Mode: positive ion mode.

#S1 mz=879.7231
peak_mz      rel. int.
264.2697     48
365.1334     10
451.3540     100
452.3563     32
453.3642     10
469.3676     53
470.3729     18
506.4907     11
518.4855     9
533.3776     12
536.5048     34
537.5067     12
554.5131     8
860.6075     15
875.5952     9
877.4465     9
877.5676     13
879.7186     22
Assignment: Tentative composition C58H96NaO4+. Eluted at 511 s.

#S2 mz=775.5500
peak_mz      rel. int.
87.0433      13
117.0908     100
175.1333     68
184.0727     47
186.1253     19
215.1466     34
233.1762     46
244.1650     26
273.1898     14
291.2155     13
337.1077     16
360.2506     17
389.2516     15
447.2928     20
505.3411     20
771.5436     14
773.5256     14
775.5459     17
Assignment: Low-mass fragments fit 117.0908 C6H13O2+, 87.0433 C4H7O2+. No confident formula. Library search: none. Eluted at 512 s.

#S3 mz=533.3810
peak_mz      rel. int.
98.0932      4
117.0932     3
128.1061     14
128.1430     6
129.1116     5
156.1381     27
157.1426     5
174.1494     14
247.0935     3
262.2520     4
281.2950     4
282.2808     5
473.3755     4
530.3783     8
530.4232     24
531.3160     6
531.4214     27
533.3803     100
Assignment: Low-mass fragments fit 156.1381 C9H18NO+, 128.1430 C8H18N+. No confident formula. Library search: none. Eluted at 512 s.

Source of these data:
Organism or sample type: Homo sapiens
Instrument: maXis
Material: feces
Project: Danone fermentation study
